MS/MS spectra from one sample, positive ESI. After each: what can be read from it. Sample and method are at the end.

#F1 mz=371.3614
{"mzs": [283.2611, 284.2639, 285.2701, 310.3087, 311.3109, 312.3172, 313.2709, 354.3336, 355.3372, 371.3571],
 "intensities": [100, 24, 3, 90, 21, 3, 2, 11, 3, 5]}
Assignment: Likely formula C22H46N2O2 ([M+H]+, ion C22H47N2O2+). RT = 8.3 min.
Peaks:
354.3336 = C22H44NO2+ loss of NH3
310.3087 = C20H40NO+ loss of C2H7NO
283.2611 = C18H35O2+ loss of C4H12N2
Possible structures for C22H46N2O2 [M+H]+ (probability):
N-[2-(2-hydroxyethylamino)ethyl]octadecanamide, CCCCCCCCCCCCCCCCCC(=O)NCCNCCO: 0.30
N-(2-aminoethyl)-N-(2-hydroxyethyl)octadecanamide, CCCCCCCCCCCCCCCCCC(=O)N(CCN)CCO: 0.03
none of these: 0.67

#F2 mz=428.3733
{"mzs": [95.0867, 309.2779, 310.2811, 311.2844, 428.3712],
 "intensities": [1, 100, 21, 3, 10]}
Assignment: Tentatively CCCCCCCCC=CCCCCCCCC(=O)OCC[N+](C)(CCO)CCO or a related isomer (C25H50NO4, [M]+). RT = 8.3 min.
Peaks:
428.3712 = C25H50NO4+ precursor
309.2779 = C20H37O2+ loss of C5H13NO2
Possible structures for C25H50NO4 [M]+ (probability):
CCCCCCCCC=CCCCCCCCC(=O)OCC[N+](C)(CCO)CCO: 0.59
none of these: 0.41

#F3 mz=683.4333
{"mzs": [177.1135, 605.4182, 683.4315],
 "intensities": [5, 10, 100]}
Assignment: Ion formula probably C37H63O11+. A better scan would help confirm this. RT = 8.4 min

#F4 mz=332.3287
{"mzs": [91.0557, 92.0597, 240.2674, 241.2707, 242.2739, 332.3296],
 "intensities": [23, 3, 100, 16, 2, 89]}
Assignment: Tentatively dodecyl-[(4-ethylphenyl)methyl]-dimethylazanium, CCCCCCCCCCCC[N+](C)(C)Cc1ccc(CC)cc1 or a related isomer (C23H42N, [M]+). A better scan would help confirm this. RT = 8.4 min.
Peaks:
332.3296 = C23H42N+ precursor
240.2674 = C16H34N+ loss of C7H8
91.0557 = C7H7+
Possible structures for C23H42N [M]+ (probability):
dodecyl-[(4-ethylphenyl)methyl]-dimethylazanium, CCCCCCCCCCCC[N+](C)(C)Cc1ccc(CC)cc1: 0.53
none of these: 0.47

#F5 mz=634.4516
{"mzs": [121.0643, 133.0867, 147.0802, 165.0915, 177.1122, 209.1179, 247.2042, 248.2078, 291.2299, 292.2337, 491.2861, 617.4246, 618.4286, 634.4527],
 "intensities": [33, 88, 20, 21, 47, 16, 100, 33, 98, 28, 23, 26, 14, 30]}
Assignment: [M+NH4]+ of C33H60O10; best candidate, uncertain: Nonoxynol-9, CCCCCCCCCc1ccc(OCCOCCOCCOCCOCCOCCOCCOCCOCCO)cc1. Class: Phenol ethers. RT = 8.5 min.
Peaks:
634.4527 = C33H64NO10+ precursor
617.4246 = C33H61O10+ loss of NH3
491.2861 = C24H43O10+ loss of C9H21N
291.2299 = C19H31O2+
247.2042 = C17H27O+
209.1179 = C12H17O3+
165.0915 = C10H13O2+
147.0802 = C10H11O+
121.0643 = C8H9O+
Possible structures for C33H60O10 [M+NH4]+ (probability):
Nonoxynol-9, CCCCCCCCCc1ccc(OCCOCCOCCOCCOCCOCCOCCOCCOCCO)cc1: 0.53
CCC(C)CCC(CC)c1ccc(OCCOCCOCCOCCOCCOCCOCCOCCOCCO)cc1: 0.07
CCC(C)CC(C)(CC)c1ccc(OCCOCCOCCOCCOCCOCCOCCOCCOCCO)cc1: 0.06
CCCCCCC(C)(C)c1ccc(OCCOCCOCCOCCOCCOCCOCCOCCOCCO)cc1: 0.05
none of these: 0.29

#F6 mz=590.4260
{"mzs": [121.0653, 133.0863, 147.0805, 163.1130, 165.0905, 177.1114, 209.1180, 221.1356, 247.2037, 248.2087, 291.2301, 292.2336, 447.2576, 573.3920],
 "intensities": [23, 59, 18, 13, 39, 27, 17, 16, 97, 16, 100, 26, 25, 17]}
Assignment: Tentatively CCCCCCCCCc1ccc(OCCOCCOCCOCCOCCOCCOCCOCCO)cc1 or a related isomer (C31H56O9, [M+NH4]+). RT = 8.5 min.
Peaks:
447.2576 = C22H39O9+ loss of C9H21N
291.2301 = C19H31O2+
247.2037 = C17H27O+
209.1180 = C12H17O3+
165.0905 = C10H13O2+
163.1130 = C11H15O+
147.0805 = C10H11O+
121.0653 = C8H9O+
Possible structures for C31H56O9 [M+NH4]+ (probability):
CCCCCCC(C)(C)c1ccc(OCCOCCOCCOCCOCCOCCOCCOCCO)cc1: 0.19
CCCCCCCCCc1ccc(OCCOCCOCCOCCOCCOCCOCCOCCO)cc1: 0.19
none of these: 0.62

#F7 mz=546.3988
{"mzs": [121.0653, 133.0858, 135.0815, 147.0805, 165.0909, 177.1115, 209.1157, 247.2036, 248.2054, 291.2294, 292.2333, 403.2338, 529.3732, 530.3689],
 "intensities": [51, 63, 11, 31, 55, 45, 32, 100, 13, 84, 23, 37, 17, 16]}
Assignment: Tentatively CCCCCCCCCc1ccc(OCCOCCOCCOCCOCCOCCOCCO)cc1 or a related isomer (C29H52O8, [M+NH4]+). RT = 8.5 min.
Peaks:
530.3689 = C28H52NO8+ loss of CH4
529.3732 = C29H53O8+ loss of NH3
403.2338 = C20H35O8+ loss of C9H21N
291.2294 = C19H31O2+
247.2036 = C17H27O+
209.1157 = C12H17O3+
165.0909 = C10H13O2+
147.0805 = C10H11O+
135.0815 = C9H11O+
121.0653 = C8H9O+
Possible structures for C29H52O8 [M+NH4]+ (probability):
CCCCCCCCCc1ccc(OCCOCCOCCOCCOCCOCCOCCO)cc1: 0.21
CCCCCCC(C)(C)c1ccc(OCCOCCOCCOCCOCCOCCOCCO)cc1: 0.17
none of these: 0.62

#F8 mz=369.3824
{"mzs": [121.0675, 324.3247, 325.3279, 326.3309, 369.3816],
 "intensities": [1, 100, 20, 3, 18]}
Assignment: Likely Stearamidopropyl dimethylamine, CCCCCCCCCCCCCCCCCC(=O)NCCCN(C)C or a close isomer (C23H48N2O, [M+H]+). RT = 8.6 min.
Peaks:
369.3816 = C23H49N2O+ precursor
324.3247 = C21H42NO+ loss of C2H7N
Possible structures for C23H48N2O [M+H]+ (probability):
Stearamidopropyl dimethylamine, CCCCCCCCCCCCCCCCCC(=O)NCCCN(C)C: 0.80
none of these: 0.20

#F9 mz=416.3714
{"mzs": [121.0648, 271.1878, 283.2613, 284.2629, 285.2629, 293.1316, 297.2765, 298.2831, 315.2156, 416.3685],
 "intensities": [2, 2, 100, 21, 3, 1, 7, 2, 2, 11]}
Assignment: Ion formula probably C24H50NO4+. RT = 8.7 min.
Peaks:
416.3685 = C24H50NO4+ precursor
297.2765 = C19H37O2+ loss of C5H13NO2
283.2613 = C18H35O2+ loss of C6H15NO2

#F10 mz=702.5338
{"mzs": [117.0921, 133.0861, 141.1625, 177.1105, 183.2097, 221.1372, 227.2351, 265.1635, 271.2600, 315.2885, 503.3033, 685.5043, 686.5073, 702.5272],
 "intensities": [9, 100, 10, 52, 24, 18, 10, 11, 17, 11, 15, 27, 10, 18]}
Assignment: Likely formula C35H72O12 ([M+NH4]+, ion C35H76NO12+). RT = 9.1 min.
Peaks:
685.5043 = C35H73O12+ loss of NH3
503.3033 = C22H47O12+ loss of C13H29N
315.2885 = C19H39O3+
271.2600 = C17H35O2+
265.1635 = C12H25O6+
227.2351 = C15H31O+
221.1372 = C10H21O5+
183.2097 = C13H27+
141.1625 = C10H21+
117.0921 = C6H13O2+
Possible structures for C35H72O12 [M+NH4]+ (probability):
CCCCCCCCCCCCCOCCOCCOCCOCCOCCOCCOCCOCCOCCOCCOCCO: 0.32
CC(C)CCCCCCCCCCOCCOCCOCCOCCOCCOCCOCCOCCOCCOCCOCCO: 0.04
none of these: 0.64

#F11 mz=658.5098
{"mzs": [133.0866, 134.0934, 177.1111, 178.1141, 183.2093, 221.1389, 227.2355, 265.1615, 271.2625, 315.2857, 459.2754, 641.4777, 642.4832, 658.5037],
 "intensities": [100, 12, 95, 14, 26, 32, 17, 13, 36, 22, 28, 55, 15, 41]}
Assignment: Tentatively C13-Alcohol-10-ethoxylate, CCCCCCCCCCCCCOCCOCCOCCOCCOCCOCCOCCOCCOCCOCCO or a related isomer (C33H68O11, [M+NH4]+). RT = 9.1 min.
Peaks:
658.5037 = C33H72NO11+ precursor
641.4777 = C33H69O11+ loss of NH3
459.2754 = C20H43O11+ loss of C13H29N
315.2857 = C19H39O3+
271.2625 = C17H35O2+
227.2355 = C15H31O+
221.1389 = C10H21O5+
183.2093 = C13H27+
Possible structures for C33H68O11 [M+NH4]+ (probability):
C13-Alcohol-10-ethoxylate, CCCCCCCCCCCCCOCCOCCOCCOCCOCCOCCOCCOCCOCCOCCO: 0.41
CC(C)CCCCCCCCCCOCCOCCOCCOCCOCCOCCOCCOCCOCCOCCO: 0.04
none of these: 0.55

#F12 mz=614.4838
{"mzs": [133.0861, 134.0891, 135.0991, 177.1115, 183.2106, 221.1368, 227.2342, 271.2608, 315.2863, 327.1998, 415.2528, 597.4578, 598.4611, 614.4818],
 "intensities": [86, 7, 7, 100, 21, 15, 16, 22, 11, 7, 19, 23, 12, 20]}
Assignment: Likely formula C31H64O10 ([M+NH4]+, ion C31H68NO10+). RT = 9.1 min.
Peaks:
614.4818 = C31H68NO10+ precursor
597.4578 = C31H65O10+ loss of NH3
415.2528 = C18H39O10+ loss of C13H29N
327.1998 = C14H31O8+
315.2863 = C19H39O3+
271.2608 = C17H35O2+
227.2342 = C15H31O+
221.1368 = C10H21O5+
183.2106 = C13H27+
Possible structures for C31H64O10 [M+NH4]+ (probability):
CCCCCCCCCCCCCOCCOCCOCCOCCOCCOCCOCCOCCOCCO: 0.36
CC(C)CCCCCCCCCCOCCOCCOCCOCCOCCOCCOCCOCCOCCO: 0.06
CCCCCCCCCCC(C)COCCOCCOCCOCCOCCOCCOCCOCCOCCO: 0.04
none of these: 0.54

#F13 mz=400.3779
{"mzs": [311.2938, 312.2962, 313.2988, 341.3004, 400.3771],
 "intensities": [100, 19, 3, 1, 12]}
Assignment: Tentatively 2-hydroxyethyl-dimethyl-(2-octadecanoyloxyethyl)azanium, CCCCCCCCCCCCCCCCCC(=O)OCC[N+](C)(C)CCO or a related isomer (C24H50NO3, [M]+). RT = 9.1 min.
Peaks:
400.3771 = C24H50NO3+ precursor
311.2938 = C20H39O2+ loss of C4H11NO
Possible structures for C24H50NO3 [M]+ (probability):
2-hydroxyethyl-dimethyl-(2-octadecanoyloxyethyl)azanium, CCCCCCCCCCCCCCCCCC(=O)OCC[N+](C)(C)CCO: 0.59
none of these: 0.41

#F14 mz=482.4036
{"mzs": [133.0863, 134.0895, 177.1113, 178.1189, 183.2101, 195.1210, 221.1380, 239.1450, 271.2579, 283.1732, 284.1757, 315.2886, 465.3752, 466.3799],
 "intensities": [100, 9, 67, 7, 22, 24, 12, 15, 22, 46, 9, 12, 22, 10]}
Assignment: Likely formula C25H52O7 ([M+NH4]+, ion C25H56NO7+). RT = 9.2 min.
Peaks:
465.3752 = C25H53O7+ loss of NH3
283.1732 = C12H27O7+ loss of C13H29N
195.1210 = C8H19O5+
183.2101 = C13H27+
Possible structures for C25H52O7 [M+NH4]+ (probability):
CCCCCCCCCCCCCOCCOCCOCCOCCOCCOCCO: 0.24
CCCCCCCCCCCC(C)OCCOCCOCCOCCOCCOCCO (in silico): 0.08
none of these: 0.68

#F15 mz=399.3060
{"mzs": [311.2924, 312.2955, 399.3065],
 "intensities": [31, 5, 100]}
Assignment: Tentatively 2-[2-[2-(2-tridecan-7-yloxyethoxy)ethoxy]ethoxy]ethanol, CCCCCCC(CCCCCC)OCCOCCOCCOCCO or a related isomer (C21H44O5, [M+Na]+). This ion alone may not settle the call. RT = 9.2 min.
Peaks:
399.3065 = C21H44NaO5+ precursor
311.2924 = C20H39O2+ loss of CH5NaO3

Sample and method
Organism listed for the study: Homo sapiens
MS platform: maXis
Material: child mattress dust
Health: no asthma
Data set: Mattress Dust
Accession: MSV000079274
